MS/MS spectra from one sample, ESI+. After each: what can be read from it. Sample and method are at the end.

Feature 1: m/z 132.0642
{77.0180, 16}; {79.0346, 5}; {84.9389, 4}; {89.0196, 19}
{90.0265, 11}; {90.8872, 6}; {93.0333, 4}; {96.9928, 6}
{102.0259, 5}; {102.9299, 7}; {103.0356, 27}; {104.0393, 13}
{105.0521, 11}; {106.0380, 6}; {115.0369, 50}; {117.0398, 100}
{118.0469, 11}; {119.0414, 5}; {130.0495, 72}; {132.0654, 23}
Precursor loses NH3 to 115.0369, HCN to 105.0521. Small ions: 130.0495 C5H8NO3+. Formula: undetermined. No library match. Elutes at 120 s.

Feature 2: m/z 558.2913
{86.0398, 36}; {86.0769, 15}; {126.0730, 17}; {130.0337, 24}
{143.0660, 25}; {147.0608, 41}; {155.0668, 18}; {171.0624, 100}
{172.0932, 15}; {187.0598, 15} <C8H11O5+>; {244.1165, 16}; {247.0996, 57}
{256.1614, 26} <C7H22N5O5+>; {260.1533, 32} <C15H20N2O2+•>; {284.1478, 16}; {285.1485, 15} <C18H21O3+>
{300.1269, 13}; {384.2240, 22}; {412.2101, 34}; {417.1750, 15}
{430.2214, 55}; {431.2252, 25}
Likely formula C23H39N7O9 ([M+H]+, ion C23H40N7O9+). This scan alone may not settle the call. Confidence 0.78. Elutes at 123 s.

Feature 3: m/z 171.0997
{80.9738, 5}; {84.9396, 18}; {86.0783, 4}; {89.0211, 8}
{90.9925, 4}; {91.9926, 7}; {94.0489, 4}; {95.0300, 5}
{96.9920, 4}; {98.0444, 8}; {98.0790, 7}; {98.9855, 4}
{111.9690, 4}; {115.0146, 4}; {115.0363, 100} <C3H8NaO3+>; {116.0439, 13}
{131.9148, 7}; {136.0137, 5}; {141.0407, 8}; {142.0495, 39}
Tentative composition C7H16NaO3+. Confidence 0.75. Elutes at 125 s.
Candidates for C7H16O3 [M+Na]+, with the chance of each: 3-[(2-methylpropan-2-yl)oxy]propane-1,2-diol, CC(C)(C)OCC(O)CO: 29%; 2-[(2-methylpropan-2-yl)oxy]propane-1,3-diol, CC(C)(C)OC(CO)CO: 6%; not listed: 65%

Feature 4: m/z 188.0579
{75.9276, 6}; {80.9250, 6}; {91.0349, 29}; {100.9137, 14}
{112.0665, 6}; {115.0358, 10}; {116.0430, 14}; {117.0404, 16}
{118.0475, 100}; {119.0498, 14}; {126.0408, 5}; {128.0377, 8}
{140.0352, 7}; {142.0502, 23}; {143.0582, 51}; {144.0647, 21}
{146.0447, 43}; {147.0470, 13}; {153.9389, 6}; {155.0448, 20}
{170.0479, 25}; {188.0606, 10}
Precursor loses H2O to 170.0479. Formula: undetermined. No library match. Elutes at 114 s.

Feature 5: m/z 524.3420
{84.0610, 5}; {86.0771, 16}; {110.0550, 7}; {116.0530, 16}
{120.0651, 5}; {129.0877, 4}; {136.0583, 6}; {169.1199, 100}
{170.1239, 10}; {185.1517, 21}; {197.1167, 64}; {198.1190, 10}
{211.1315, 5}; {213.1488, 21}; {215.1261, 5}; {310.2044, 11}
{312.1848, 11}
Tentative composition C26H46N5O6+. This scan alone may not settle the call. Elutes at 163 s.

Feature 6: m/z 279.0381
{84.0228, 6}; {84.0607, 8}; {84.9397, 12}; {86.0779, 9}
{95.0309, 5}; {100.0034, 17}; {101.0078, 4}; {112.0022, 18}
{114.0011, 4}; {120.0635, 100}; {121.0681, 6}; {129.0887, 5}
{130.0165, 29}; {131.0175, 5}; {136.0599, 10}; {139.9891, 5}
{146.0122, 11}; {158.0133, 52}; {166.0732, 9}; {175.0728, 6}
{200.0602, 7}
Small ions: 112.0022 C4H2NO3+, 100.0034 C3H2NO3+. Formula: undetermined. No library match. Elutes at 129 s.

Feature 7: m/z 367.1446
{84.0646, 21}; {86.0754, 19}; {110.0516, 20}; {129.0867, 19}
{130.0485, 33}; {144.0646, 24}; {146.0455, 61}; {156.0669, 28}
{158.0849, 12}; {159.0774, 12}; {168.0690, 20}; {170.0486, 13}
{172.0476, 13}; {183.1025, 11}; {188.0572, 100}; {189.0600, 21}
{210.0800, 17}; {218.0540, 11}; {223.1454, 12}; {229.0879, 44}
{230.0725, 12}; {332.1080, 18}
Precursor loses H2O + NH3 to 332.1080. Small ions: 144.0646 C6H10NO3+. Formula: undetermined. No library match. Elutes at 110 s.

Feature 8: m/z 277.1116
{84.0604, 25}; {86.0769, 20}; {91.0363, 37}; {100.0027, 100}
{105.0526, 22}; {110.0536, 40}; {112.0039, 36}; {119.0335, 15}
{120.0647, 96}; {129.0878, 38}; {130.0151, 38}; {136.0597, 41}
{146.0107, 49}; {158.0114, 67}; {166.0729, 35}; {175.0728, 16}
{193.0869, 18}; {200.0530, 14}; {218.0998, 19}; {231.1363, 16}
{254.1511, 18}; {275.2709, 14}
Small ions: 120.0647 C4H10NO3+. Formula: undetermined. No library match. Elutes at 125 s.

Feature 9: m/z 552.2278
{81.0114, 7}; {84.0603, 5}; {119.0305, 5}; {136.0605, 78} <C4H10NO4+>
{137.0619, 15}; {154.0764, 5}; {155.0693, 5} <C8H11O3+>; {159.0624, 17}
{187.0591, 8} <C8H11O5+>; {203.0908, 100} <C9H15O5+>; {204.0968, 19}; {237.1117, 6} <C13H17O4+>
{261.1192, 7}; {287.1281, 5} <C17H19O4+>; {294.1302, 5}; {311.1484, 5} <C16H23O6+>
{338.1480, 6}; {349.0111, 4}; {350.1292, 5} <C10H24NO12+>; {367.1623, 5}
{463.1165, 5}; {488.1549, 5}
Tentative composition C23H38NO14+. This scan alone may not settle the call. Confidence 0.76. Elutes at 128 s.

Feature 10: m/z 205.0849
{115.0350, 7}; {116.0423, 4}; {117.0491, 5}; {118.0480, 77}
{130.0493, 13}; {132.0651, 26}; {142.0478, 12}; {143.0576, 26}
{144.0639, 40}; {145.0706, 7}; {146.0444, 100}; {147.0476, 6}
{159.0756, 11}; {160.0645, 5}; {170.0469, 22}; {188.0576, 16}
Precursor loses NH3 to 188.0576, H2O + NH3 to 170.0469. Formula: undetermined. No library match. Elutes at 115 s.

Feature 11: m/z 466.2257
{84.0243, 52}; {102.0388, 25}; {110.0520, 51}; {127.0678, 14}
{128.0768, 21}; {129.0852, 23}; {136.0591, 27}; {143.0682, 21} <C5H12NaO3+>
{159.0610, 16}; {173.1148, 21}; {189.0733, 28} <C6H14NaO5+>; {195.1023, 24} <C11H15O3+>
{212.0819, 19} <C12H10N3O+>; {238.1127, 24}; {242.1057, 19}; {255.1353, 15}
{262.0939, 19} <C11H15N2NaO4+•>; {279.1301, 26}; {338.1613, 46}; {372.1975, 19}
{421.2136, 29}; {466.2243, 100} <precursor>
Tentative composition C19H33N5NaO7+. This ion alone may not settle the call. Confidence 0.55. Elutes at 129 s.

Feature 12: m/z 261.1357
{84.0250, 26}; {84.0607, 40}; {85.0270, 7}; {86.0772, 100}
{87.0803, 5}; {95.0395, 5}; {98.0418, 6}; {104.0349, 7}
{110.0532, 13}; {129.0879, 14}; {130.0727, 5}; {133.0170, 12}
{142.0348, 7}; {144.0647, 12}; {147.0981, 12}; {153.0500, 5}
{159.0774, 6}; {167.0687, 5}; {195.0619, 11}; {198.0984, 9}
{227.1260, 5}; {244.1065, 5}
Formula: undetermined. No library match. Elutes at 134 s.

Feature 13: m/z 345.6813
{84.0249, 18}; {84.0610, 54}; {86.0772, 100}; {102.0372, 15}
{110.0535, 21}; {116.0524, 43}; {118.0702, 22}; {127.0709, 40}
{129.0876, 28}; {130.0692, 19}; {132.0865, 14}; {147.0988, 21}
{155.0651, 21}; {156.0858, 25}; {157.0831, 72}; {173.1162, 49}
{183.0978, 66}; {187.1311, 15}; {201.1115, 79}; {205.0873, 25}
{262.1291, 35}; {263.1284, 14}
Formula: undetermined. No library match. Elutes at 121 s.

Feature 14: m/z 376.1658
{84.0249, 73} <C4H3FN+>; {86.0393, 17} <C4H5FN+>; {86.0765, 100}; {102.0367, 38}
{129.0513, 15}; {129.0856, 17}; {132.0860, 31}; {133.0448, 10} <C9H6F+>
{141.0879, 18}; {171.1007, 10} <C9H15O3+>; {181.0475, 83} <C7H7N3O3+•>; {183.1003, 10}
{187.0942, 10}; {188.0933, 9}; {199.0587, 35} <C7H9N3O4+•>; {201.1083, 33} <C14H14F+>
{217.0741, 29}; {227.0575, 14}; {230.1202, 11} <C14H15FN2+•>; {245.0807, 10} <C14H13O4+>
{247.1158, 12}; {293.1412, 14}
Tentative composition C19H23FN3O4+. This scan alone may not settle the call. Confidence 0.80. Elutes at 111 s.
Candidates for C19H22FN3O4 [M+H]+, with the chance of each: Gatifloxacin, COc1c(N2CCNC(C)C2)c(F)cc2c(=O)c(C(=O)O)cn(C3CC3)c12: 10%; not listed: 90%

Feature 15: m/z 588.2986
{86.0775, 5}; {115.0338, 9}; {129.0878, 11}; {157.0491, 5} <C7H9O4+>
{173.1174, 5} <C9H17O3+>; {187.0951, 69}; {188.0995, 6}; {198.0762, 6}
{201.1113, 6} <C10H17O4+>; {202.0690, 74}; {203.0723, 5}; {257.1165, 7} <C16H17O3+>
{259.0923, 8}; {268.0872, 17}; {275.1223, 7}; {285.1101, 100} <C13H13N6O2+>
{286.1120, 22}; {303.1227, 49}; {356.1893, 7}; {360.1376, 5} <C9H22N5O10+>
{384.1818, 23}; {385.1856, 9}
Tentative composition C24H42N7O10+. This scan alone may not settle the call. Confidence 0.66. Elutes at 118 s.

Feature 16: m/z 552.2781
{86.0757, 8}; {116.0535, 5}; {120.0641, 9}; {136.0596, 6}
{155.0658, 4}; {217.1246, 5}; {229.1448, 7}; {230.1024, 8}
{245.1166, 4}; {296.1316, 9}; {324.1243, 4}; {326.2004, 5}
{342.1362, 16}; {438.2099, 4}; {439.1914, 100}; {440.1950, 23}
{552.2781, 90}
Tentative composition C27H39N5NaO6+. This scan alone may not settle the call. Elutes at 172 s.

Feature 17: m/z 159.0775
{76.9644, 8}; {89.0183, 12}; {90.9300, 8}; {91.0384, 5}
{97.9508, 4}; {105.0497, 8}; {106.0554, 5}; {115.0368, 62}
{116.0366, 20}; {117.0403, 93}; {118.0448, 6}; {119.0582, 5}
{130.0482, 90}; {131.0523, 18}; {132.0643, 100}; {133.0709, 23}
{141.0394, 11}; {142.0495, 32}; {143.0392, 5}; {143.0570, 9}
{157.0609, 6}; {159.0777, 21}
Small ions: 142.0495 C6H8NO3+, 91.0384 C3H7O3+. Formula: undetermined. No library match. Elutes at 117 s.

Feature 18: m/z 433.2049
{110.0521, 10}; {114.0470, 5}; {127.0705, 5}; {144.0651, 13} <C6H10NO3+>
{146.0447, 22} <C5H8NO4+>; {159.0773, 5}; {187.0982, 6} <C10H11N4+>; {187.1270, 5}
{188.0582, 100} <C10H8N2O2+•>; {189.0626, 9}; {205.0833, 10} <C10H14NaO3+>
Tentative composition C19H30N4NaO6+. This ion alone may not settle the call. Confidence 0.57. Elutes at 128 s.

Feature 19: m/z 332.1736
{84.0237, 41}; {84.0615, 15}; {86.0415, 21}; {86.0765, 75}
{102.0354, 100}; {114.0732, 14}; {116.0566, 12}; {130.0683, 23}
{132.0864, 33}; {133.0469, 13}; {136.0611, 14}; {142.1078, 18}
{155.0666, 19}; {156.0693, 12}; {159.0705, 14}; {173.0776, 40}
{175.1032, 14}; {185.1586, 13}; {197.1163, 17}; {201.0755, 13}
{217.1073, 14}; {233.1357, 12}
Small ions: 142.1078 C5H12N5+. Formula: undetermined. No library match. Elutes at 133 s.

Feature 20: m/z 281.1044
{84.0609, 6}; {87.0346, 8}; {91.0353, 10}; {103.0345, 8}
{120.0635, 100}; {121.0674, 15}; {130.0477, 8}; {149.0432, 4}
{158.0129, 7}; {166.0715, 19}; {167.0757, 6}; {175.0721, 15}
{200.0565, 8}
Likely magnesium adduct ion: MgC11H19N3O2S+. Confidence 0.56. Elutes at 124 s.

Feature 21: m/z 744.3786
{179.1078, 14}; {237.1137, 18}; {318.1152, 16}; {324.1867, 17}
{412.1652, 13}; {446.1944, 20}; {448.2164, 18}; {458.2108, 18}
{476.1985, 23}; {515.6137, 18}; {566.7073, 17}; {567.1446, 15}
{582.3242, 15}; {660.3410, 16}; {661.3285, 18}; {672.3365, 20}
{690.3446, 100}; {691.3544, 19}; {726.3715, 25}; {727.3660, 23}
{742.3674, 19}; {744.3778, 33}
Precursor loses 3 H2O to 690.3446, C6H10O5 to 582.3242. Candidate ion formulas, none certain: C40H60NO8P2+ (score 0.19, explains 81%). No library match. Elutes at 113 s.

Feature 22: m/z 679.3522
{110.0530, 56}; {155.0768, 21}; {164.0633, 10}; {186.0709, 11}
{188.0553, 12} <C7H10NO5+>; {189.0579, 14}; {235.1013, 10}; {244.1181, 38}
{248.1036, 15} <C12H14N3O3+>; {259.0912, 12}; {266.1155, 54} <C13H12N7+>; {267.1228, 10}
{282.1305, 12}; {321.1312, 12}; {323.1396, 64}; {324.1408, 11}
{373.1938, 12}; {408.2301, 41}; {436.2246, 100}; {524.6922, 10}
{676.3474, 14}; {679.3487, 62} <precursor>
Tentative composition C29H47N10O9+. This scan alone may not settle the call. Confidence 0.74. Elutes at 125 s.
Candidates for C29H46N10O9 [M+H]+, with the chance of each: CC(C)CC(NC(=O)CNC(=O)C(CCC(N)=O)NC(=O)C(N)Cc1cnc[nH]1)C(=O)N1CCCC1C(=O)NC(CCC(N)=O)C(=O)O: 25%; CC(NC(=O)C(NC(=O)C(Cc1cnc[nH]1)NC(=O)C(N)CCC(N)=O)C(C)C)C(=O)N1CCCC1C(=O)NC(CCC(N)=O)C(=O)O (in silico): 4%; not listed: 71%

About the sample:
Mass spectrometer: maXis
Study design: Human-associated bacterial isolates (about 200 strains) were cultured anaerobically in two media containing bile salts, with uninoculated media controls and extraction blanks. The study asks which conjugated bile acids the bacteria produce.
This injection: run type: medium control; medium: reinforced clostridial medium with bile salts; method: polar C18 reverse phase, positive ESI, maXis Q-ToF; time: 72 h anaerobic incubation; strain: Peptostreptococcus sp. CC14N; extract: methanol
Title: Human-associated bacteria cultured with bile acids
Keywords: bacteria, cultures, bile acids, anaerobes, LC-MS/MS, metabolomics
